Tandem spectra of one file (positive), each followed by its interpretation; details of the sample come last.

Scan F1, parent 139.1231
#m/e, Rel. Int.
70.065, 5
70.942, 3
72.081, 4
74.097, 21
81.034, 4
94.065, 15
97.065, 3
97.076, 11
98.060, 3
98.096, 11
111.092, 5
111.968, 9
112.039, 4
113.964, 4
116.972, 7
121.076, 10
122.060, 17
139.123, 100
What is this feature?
Ion formula probably C8H15N2+. RT 4.4 min.

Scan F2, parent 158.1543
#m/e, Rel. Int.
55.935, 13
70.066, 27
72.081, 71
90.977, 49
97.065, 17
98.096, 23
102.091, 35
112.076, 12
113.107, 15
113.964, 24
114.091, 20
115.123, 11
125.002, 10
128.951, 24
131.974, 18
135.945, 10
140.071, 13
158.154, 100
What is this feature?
Ion C9H20NO+, likely [M+H]+ of C9H19NO; structure open. RT 4.4 min.

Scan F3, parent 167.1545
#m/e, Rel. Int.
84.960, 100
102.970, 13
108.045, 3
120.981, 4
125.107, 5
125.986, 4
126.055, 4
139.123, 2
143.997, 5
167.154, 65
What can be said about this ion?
Ion formula probably C10H19N2+. The call may need more than this one scan. Much of the strong signal is not assigned to this ion. RT 4.4 min.

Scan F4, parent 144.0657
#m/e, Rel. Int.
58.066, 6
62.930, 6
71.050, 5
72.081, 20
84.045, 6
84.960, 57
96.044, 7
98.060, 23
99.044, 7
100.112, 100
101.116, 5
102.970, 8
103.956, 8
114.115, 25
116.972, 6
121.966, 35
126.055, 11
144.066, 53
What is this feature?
Composition C6H10NO3+; not identified further. This ion alone may not settle the call. Much of the strong signal is not assigned to this ion. RT 4.5 min.

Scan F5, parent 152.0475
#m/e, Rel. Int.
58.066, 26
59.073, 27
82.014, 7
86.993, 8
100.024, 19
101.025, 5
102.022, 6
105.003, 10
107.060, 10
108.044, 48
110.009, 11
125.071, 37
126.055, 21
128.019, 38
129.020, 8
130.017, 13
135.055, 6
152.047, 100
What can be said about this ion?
Low-mass fragments fit 108.044 C6H6NO+. RT 4.5 min.

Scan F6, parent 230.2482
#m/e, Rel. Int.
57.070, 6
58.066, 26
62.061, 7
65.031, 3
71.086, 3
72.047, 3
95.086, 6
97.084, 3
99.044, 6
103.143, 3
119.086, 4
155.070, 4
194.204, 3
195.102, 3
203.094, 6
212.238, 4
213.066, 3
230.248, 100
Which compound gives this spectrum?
Ion C14H32NO+, likely [M+H]+ of C14H31NO; structure open. Estimated probability 0.85. RT 4.5 min.
Fragment ions: 230.248: C14H32NO+ precursor; 212.238: C14H30N+ (H2O lost); 95.086: C7H11+; 71.086: C5H11+; 62.061: C2H8NO+; 58.066: C3H8N+; 57.070: C4H9+

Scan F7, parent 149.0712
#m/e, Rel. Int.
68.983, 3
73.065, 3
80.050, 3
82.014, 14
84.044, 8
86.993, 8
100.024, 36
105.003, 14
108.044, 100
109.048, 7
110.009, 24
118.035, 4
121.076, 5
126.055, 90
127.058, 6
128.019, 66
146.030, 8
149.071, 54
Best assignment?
Ion formula probably C8H9N2O+. Much of the strong signal is not assigned to this ion. RT 4.5 min.

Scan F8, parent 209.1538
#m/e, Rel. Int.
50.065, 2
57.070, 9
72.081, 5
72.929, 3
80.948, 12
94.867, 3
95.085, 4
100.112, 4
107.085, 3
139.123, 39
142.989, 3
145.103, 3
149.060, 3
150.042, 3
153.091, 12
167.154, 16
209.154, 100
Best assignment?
Ion formula probably C13H21O2+. A better scan would help confirm this. RT 4.5 min.

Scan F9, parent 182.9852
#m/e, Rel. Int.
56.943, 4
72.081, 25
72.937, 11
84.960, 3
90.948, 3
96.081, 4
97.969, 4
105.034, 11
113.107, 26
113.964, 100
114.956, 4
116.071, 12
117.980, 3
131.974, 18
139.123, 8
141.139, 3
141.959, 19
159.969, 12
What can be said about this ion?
Likely inorganic or metal-containing ion. Estimated probability 0.80. RT 4.6 min.

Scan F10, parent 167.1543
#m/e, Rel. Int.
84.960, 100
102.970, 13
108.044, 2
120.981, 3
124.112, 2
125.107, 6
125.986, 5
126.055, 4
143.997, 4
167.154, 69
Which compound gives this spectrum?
Ion formula probably C10H19N2+. The call may need more than this one scan. Much of the strong signal is not assigned to this ion. RT 4.6 min.

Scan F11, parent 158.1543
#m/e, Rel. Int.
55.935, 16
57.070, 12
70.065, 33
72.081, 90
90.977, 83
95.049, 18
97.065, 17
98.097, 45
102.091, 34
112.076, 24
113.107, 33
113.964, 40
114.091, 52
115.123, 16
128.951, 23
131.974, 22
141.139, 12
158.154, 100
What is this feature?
Ion C9H20NO+, likely [M+H]+ of C9H19NO; structure open. RT 4.6 min.

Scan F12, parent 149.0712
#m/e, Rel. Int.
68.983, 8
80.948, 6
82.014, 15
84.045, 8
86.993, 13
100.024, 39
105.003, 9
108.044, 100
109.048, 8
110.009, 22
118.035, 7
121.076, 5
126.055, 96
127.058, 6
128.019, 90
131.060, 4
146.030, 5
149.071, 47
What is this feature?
Ion formula probably C8H9N2O+. Much of the strong signal is not assigned to this ion. RT 4.7 min.

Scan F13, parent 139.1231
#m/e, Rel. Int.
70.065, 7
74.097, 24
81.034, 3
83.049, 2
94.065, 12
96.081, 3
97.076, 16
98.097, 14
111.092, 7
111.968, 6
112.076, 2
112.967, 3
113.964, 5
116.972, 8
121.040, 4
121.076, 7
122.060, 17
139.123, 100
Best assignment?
Ion formula probably C8H15N2+. Estimated probability 0.88. RT 4.7 min.
Fragment ions: 139.123: C8H15N2+ precursor; 111.092: C6H11N2+ (C2H4 lost); 98.097: C6H12N+ (C2H3N lost); 97.076: C5H9N2+ (C3H6 lost); 96.081: C6H10N+ (C2H5N lost); 94.065: C6H8N+ (C2H7N lost); 74.097: C4H12N+ (C4H3N lost); 70.065: C4H8N+ (C4H7N lost)

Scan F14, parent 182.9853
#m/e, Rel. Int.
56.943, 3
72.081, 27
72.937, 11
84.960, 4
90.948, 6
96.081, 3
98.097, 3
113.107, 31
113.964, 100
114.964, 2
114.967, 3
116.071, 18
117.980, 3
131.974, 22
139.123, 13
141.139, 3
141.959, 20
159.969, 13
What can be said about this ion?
Likely inorganic or metal-containing ion. Estimated probability 0.80. RT 4.7 min.

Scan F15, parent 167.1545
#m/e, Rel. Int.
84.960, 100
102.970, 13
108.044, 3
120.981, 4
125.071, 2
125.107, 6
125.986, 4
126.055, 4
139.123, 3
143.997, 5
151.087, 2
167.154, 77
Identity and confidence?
Ion formula probably C10H19N2+. The call may need more than this one scan. Much of the strong signal is not assigned to this ion. RT 4.8 min.

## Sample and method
Sample origin: Homo sapiens
MS platform: Q Exactive
Study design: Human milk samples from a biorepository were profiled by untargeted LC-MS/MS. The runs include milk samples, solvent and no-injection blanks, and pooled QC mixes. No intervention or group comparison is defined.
Material: human milk
MassIVE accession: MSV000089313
